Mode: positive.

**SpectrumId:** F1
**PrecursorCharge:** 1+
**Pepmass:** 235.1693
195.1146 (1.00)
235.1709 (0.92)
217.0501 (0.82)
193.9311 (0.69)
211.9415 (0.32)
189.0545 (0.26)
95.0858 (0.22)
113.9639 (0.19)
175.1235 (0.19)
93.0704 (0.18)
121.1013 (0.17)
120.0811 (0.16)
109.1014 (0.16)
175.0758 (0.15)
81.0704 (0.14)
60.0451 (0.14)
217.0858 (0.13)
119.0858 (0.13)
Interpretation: Fragments with one fitting formula: 121.1013 C9H13+, 109.1014 C8H13+, 95.0858 C7H11+, 93.0704 C7H9+, 81.0704 C6H9+. No confident formula. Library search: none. RT = 12.5 min

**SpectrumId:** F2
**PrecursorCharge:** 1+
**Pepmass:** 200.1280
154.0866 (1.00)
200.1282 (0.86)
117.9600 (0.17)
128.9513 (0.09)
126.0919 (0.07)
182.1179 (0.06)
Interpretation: Losses from the precursor: C2H6O to 154.0866. Likely formula C10H17NO3 ([M+H]+, ion C10H18NO3+). Confidence 0.84. RT = 12.5 min

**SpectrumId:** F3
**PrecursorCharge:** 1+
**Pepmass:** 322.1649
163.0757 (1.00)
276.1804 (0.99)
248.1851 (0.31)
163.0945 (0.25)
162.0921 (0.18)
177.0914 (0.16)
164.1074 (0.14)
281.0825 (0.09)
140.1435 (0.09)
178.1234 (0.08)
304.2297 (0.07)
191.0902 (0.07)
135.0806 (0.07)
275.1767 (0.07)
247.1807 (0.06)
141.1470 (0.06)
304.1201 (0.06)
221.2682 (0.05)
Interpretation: Fragments with one fitting formula: 164.1074 C10H14NO+, 140.1435 C9H18N+, 135.0806 C9H11O+. No confident formula. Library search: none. RT = 12.5 min

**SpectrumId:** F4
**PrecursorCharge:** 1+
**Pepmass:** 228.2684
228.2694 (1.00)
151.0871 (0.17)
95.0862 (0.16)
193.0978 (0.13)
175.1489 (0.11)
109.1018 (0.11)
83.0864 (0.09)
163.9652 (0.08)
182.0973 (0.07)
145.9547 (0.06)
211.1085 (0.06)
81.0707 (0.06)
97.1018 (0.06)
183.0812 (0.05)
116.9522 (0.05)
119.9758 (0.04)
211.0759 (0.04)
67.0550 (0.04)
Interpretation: Ion formula probably C15H34N+. This scan alone may not settle the call. RT = 12.5 min

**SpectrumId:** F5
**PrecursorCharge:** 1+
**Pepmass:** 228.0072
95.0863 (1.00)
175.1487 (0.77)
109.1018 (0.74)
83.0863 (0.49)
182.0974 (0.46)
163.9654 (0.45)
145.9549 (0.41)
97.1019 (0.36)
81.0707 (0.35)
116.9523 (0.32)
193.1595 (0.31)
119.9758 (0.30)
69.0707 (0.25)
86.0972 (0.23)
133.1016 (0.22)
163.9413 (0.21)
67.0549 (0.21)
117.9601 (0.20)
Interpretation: No confident formula. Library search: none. RT = 12.5 min

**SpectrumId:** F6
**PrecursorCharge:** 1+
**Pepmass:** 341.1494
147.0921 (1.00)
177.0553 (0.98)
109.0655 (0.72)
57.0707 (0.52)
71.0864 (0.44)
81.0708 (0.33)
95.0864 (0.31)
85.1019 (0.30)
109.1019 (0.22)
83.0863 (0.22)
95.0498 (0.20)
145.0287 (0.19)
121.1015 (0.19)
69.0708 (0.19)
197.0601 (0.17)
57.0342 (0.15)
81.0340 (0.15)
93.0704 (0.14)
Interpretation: Fragments with one fitting formula: 147.0921 C9H11N2+, 109.0655 C7H9O+, 95.0864 C7H11+, 85.1019 C6H13+, 81.0708 C6H9+. Candidate ion formulas, none certain: C19H21N2O4+ 0.64. If right, neutral C19H20N2O4, [M+H]+. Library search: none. RT = 12.5 min

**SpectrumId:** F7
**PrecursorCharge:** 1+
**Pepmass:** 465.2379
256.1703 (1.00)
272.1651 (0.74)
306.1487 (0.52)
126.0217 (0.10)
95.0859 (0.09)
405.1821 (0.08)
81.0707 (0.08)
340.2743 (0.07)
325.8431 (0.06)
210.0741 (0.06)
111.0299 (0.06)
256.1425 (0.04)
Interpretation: Fragments with one fitting formula: 95.0859 C7H11+, 81.0707 C6H9+. No confident formula. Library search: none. RT = 12.5 min

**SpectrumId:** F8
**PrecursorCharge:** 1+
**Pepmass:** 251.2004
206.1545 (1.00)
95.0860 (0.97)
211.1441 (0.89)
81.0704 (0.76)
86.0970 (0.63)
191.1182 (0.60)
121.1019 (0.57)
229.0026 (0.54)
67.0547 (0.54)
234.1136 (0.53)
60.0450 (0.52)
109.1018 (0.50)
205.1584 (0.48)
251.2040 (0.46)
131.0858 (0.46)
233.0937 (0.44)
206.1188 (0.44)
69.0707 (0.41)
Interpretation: Fragments with one fitting formula: 121.1019 C9H13+, 95.0860 C7H11+, 86.0970 C5H12N+, 81.0704 C6H9+, 67.0547 C5H7+. No confident formula. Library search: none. RT = 12.5 min

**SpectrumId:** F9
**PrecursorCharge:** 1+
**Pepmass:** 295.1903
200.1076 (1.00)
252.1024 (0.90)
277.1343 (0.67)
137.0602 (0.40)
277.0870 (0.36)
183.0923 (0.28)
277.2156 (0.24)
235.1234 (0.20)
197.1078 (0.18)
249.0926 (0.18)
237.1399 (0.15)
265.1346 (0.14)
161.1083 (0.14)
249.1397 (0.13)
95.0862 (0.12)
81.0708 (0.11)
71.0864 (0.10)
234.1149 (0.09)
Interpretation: Main product ions: 137.0602 C8H9O2+, 95.0862 C7H11+, 81.0708 C6H9+, 71.0864 C5H11+. Likely formula C17H26O4 ([M+H]+, ion C17H27O4+). RT = 12.6 min

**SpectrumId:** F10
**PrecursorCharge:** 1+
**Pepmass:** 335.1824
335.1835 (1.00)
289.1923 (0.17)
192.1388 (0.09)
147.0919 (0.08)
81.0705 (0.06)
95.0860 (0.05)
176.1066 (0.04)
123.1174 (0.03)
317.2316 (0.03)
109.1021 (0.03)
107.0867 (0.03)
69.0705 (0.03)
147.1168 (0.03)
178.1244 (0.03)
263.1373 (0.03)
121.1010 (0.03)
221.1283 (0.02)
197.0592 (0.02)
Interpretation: Ion formula probably C17H28NaO5+. The call may need more than this one scan. RT = 12.6 min

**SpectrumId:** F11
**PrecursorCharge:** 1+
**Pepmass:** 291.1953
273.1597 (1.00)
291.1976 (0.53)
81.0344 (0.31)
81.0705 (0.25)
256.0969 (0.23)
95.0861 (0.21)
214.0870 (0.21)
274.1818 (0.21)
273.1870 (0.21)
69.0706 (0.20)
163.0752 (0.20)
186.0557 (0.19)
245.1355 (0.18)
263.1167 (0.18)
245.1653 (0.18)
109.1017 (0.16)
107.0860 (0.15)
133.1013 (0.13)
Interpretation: Losses from the precursor: H2O to 273.1870. Composition C18H27O3+; not identified further. This scan alone may not settle the call. RT = 12.6 min

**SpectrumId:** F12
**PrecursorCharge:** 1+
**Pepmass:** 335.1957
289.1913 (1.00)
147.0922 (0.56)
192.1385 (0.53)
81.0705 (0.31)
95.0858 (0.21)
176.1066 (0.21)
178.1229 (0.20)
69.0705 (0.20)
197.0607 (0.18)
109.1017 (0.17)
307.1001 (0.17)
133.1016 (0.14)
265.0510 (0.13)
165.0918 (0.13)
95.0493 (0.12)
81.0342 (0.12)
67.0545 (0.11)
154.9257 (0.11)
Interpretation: Losses from the precursor: CH2O2 to 289.1913. Ion formula probably C18H27N2O4+. Confidence 0.56. RT = 12.6 min

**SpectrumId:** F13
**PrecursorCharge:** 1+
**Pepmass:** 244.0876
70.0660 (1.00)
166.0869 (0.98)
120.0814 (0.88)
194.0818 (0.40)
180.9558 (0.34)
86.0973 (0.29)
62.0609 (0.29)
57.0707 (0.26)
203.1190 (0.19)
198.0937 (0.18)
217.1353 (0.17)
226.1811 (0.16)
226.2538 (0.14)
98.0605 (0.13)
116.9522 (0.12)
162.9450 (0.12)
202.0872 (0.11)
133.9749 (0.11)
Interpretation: Fragments with one fitting formula: 86.0973 C5H12N+. No confident formula. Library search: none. RT = 12.6 min

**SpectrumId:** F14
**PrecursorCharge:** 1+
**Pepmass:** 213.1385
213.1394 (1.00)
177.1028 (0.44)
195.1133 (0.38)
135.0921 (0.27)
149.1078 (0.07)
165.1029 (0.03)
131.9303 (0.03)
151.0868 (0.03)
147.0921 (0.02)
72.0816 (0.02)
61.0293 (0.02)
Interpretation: Losses from the precursor: C6H6 to 135.0921. Fragments with one fitting formula: 149.1078 C9H13N2+, 135.0921 C8H11N2+. No confident formula. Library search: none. RT = 12.6 min

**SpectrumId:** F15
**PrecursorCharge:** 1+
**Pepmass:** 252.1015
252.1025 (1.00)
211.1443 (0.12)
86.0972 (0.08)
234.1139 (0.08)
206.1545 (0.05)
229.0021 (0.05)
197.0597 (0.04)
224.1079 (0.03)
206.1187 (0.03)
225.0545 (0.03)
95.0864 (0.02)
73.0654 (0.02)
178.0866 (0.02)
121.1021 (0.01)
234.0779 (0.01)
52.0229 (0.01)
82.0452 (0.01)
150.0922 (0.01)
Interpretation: Losses from the precursor: CO to 224.1079. Fragments with one fitting formula: 150.0922 C9H12NO+, 121.1021 C9H13+, 95.0864 C7H11+, 86.0972 C5H12N+, 73.0654 C4H9O+. No confident formula. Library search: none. RT = 12.6 min

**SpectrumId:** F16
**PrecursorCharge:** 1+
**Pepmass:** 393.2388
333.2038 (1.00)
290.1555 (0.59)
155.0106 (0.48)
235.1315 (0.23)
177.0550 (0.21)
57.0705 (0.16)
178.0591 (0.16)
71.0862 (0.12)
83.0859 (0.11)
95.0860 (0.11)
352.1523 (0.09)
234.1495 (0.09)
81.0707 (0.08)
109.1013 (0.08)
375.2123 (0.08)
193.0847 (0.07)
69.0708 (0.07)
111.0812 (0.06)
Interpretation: Ion formula probably C19H38O6P+. This scan alone may not settle the call. RT = 12.6 min

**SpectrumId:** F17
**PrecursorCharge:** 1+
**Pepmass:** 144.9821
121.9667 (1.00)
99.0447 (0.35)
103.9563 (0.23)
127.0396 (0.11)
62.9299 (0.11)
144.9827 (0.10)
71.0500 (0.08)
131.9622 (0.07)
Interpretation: Reads as inorganic or metal-containing ion. Confidence 0.80. RT = 12.6 min

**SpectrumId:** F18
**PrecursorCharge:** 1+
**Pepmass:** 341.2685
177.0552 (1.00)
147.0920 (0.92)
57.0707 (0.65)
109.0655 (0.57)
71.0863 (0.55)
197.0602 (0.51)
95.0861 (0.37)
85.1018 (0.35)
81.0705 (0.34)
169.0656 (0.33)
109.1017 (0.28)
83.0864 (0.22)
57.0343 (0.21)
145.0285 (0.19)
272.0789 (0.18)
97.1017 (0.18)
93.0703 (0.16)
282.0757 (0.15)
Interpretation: Composition C20H37O4+; not identified further. Confidence 1.00. RT = 12.6 min

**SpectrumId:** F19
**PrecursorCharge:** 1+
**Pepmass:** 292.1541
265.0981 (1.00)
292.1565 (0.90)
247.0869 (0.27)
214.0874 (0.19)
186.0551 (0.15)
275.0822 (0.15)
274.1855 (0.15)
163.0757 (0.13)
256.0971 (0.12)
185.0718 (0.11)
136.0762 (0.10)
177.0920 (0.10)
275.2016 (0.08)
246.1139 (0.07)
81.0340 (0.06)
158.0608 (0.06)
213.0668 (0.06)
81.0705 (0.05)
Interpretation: Reads as metal adduct ion. Confidence 0.51. RT = 12.6 min

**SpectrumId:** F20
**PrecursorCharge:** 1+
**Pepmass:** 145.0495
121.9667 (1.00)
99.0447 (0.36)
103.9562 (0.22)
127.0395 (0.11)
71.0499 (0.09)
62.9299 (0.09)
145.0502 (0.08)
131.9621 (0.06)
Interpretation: Losses from the precursor: H2O to 127.0395, CH2O2 to 99.0447. Composition C6H9O4+; not identified further. Some main peaks are unassigned, so the spectrum may be mixed. RT = 12.6 min

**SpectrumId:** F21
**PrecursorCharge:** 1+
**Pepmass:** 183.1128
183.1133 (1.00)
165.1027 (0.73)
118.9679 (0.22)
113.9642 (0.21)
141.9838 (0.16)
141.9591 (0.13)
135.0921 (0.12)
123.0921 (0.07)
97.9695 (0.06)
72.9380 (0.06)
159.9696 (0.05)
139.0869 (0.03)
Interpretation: Losses from the precursor: H2O to 165.1027, C2H4O2 to 123.0921. Ion formula probably C9H15N2O2+. Confidence 0.71. RT = 12.6 min

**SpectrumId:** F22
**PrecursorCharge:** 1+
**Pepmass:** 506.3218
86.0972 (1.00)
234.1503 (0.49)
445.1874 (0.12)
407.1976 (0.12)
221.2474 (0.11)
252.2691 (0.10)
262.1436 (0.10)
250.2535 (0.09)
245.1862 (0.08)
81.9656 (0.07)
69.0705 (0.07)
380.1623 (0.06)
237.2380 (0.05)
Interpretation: Fragments with one fitting formula: 86.0972 C5H12N+, 69.0705 C5H9+. No confident formula. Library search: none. RT = 12.6 min

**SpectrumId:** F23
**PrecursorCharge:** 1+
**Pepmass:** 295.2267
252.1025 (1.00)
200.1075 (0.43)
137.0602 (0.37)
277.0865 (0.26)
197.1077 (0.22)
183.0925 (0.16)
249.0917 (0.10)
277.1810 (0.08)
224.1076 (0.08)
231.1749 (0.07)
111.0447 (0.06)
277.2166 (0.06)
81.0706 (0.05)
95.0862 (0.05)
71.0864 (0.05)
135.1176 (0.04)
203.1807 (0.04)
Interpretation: Fragments with one fitting formula: 111.0447 C6H7O2+, 95.0862 C7H11+, 81.0706 C6H9+. No confident formula. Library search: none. RT = 12.6 min

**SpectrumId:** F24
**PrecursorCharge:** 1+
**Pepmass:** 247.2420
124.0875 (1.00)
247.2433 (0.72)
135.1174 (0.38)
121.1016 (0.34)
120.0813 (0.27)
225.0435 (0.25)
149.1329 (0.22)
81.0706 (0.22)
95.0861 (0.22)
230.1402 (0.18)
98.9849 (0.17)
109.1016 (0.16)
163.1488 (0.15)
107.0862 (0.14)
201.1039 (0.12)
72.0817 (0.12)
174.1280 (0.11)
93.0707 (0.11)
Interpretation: Fragments with one fitting formula: 149.1329 C11H17+, 135.1174 C10H15+, 121.1016 C9H13+, 95.0861 C7H11+, 81.0706 C6H9+. No confident formula. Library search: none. RT = 12.6 min

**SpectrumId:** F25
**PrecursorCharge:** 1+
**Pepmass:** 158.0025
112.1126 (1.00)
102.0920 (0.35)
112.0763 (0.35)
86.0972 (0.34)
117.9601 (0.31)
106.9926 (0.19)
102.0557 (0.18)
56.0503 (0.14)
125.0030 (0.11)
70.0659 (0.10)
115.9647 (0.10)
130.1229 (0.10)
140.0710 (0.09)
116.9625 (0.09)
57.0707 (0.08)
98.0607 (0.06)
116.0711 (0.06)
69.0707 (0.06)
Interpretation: No confident formula. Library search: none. RT = 12.6 min

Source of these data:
Source given for the study: cereal vinegar sediment (food)
Instrument: Q Exactive HF-X
Study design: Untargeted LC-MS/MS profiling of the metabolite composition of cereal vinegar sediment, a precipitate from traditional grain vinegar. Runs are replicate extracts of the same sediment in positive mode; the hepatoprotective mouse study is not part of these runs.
Extract: 80% methanol
Method: positive mode, HSS T3, Q Exactive HF-X
Material: cereal vinegar sediment
Study: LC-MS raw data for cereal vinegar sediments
Keywords: cereal vinegar sediment, LC-MS
